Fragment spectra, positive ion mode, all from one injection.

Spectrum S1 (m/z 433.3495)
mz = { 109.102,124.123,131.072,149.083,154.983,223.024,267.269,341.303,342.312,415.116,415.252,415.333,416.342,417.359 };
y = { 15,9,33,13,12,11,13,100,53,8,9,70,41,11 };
annotation = ["C8H13+","","C6H11O3+","","","","C18H35O+ (loss of C6H14O5)","C21H41O3+ (loss of C3H8O3)","","","","","",""]
What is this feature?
Tentative composition C24H49O6+. RT = 451 s.
Structure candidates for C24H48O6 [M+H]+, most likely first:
0.38 3-(2,3-Dihydroxypropoxy)-2-hydroxypropyl stearate, CCCCCCCCCCCCCCCCCC(=O)OCC(O)COCC(O)CO
0.05 CC(C)CCCCCCCCCCCCCCC(=O)OCC(O)COCC(O)CO
0.05 [2-(2,3-dihydroxypropoxy)-3-hydroxypropyl] octadecanoate, CCCCCCCCCCCCCCCCCC(=O)OCC(CO)OCC(O)CO
0.52 not listed

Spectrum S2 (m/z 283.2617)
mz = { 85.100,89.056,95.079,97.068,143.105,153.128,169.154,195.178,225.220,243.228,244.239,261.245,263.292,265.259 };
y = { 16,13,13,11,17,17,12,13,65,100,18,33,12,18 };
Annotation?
Tentative composition C18H35O2+. Much of the strong signal is not assigned to this ion. RT = 440 s

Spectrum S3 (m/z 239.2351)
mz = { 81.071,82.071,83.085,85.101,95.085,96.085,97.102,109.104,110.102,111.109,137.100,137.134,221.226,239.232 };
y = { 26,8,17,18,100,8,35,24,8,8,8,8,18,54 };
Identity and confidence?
Precursor loses H2O to 221.226. Tentative formulas, best first: C16H31O+ (score 0.94, explains 50%). Under C16H31O+: peaks explained: 221.226 C16H29+, 137.134 C10H17+, 97.102 C7H13+, 95.085 C7H11+, 85.101 C6H13+, 83.085 C6H11+, 81.071 C6H9+. RT = 460 s

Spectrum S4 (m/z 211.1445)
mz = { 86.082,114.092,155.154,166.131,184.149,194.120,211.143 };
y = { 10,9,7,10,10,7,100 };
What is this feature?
Tentative composition C11H19N2O2+. This scan alone may not settle the call. RT = 453 s

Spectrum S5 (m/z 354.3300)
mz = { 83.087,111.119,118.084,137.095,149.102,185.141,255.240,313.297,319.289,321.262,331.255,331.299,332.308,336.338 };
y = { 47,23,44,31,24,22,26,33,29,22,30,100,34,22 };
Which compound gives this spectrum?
Fragments with one fitting formula: 118.084 C5H12NO2+, 83.087 C6H11+. RT = 444 s

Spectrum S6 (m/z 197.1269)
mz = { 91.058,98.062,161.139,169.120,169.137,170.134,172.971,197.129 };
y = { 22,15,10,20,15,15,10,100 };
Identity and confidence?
Tentative composition C10H17N2O2+. This scan alone may not settle the call. RT = 455 s

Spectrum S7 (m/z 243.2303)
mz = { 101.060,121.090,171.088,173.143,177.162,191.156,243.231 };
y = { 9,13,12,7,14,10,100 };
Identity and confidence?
Tentative composition C15H31O2+. This scan alone may not settle the call. RT = 440 s

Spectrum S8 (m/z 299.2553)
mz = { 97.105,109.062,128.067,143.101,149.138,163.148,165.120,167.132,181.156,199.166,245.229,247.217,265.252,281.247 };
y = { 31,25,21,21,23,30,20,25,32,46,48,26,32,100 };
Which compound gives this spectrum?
Tentative composition C18H35O3+. Much of the strong signal is not assigned to this ion. RT = 439 s

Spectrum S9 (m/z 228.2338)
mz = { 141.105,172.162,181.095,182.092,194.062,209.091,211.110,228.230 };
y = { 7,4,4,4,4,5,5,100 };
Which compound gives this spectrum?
Tentative composition C14H30NO+. This scan alone may not settle the call. RT = 441 s

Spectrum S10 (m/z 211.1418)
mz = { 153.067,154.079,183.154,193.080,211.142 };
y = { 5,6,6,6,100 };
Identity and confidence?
Tentative composition C11H19N2O2+. This scan alone may not settle the call. RT = 455 s

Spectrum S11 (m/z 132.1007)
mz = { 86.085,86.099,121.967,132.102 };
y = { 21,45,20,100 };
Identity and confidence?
The ion is C6H14NO2+. This scan alone may not settle the call. RT = 465 s

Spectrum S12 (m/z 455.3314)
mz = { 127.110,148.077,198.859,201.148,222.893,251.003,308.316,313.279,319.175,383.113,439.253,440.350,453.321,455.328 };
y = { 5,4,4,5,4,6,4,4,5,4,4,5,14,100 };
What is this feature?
Tentative composition C24H48NaO6+. This ion alone may not settle the call. RT = 450 s

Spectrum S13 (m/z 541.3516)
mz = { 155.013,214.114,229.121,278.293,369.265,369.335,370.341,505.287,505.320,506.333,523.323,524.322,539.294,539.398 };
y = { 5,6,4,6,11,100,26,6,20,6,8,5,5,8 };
annotation = ["","","","","","C23H45O3+ (loss of C3H9O6P)","","","","","","","",""]
Annotation?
A weak lead: LPG 20:0, C26H53O9P, [M+H]+. RT = 458 s

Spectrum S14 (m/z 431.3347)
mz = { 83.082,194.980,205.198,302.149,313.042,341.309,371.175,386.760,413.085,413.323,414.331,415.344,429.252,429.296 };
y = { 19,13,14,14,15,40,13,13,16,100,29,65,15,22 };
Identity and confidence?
Precursor loses H2O to 413.323. Tentative formulas, best first: C25H43N4O2+ (score 0.25, explains 45%). RT = 449 s

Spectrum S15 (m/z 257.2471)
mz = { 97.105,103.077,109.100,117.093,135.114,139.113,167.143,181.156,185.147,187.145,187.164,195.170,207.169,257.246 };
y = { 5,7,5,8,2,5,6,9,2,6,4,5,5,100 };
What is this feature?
Likely formula C16H32O2 ([M+H]+, ion C16H33O2+). RT = 458 s

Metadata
Organism or sample type: Staphylococcus epidermidis
Instrument: maXis
Sample metadata: medium: Tryptic Soy Broth; setting: healthy human skin isolate; extract: methanol; material: bacterial culture supernatant extract
Study: Staphylococcus healthy skin isolates
MassIVE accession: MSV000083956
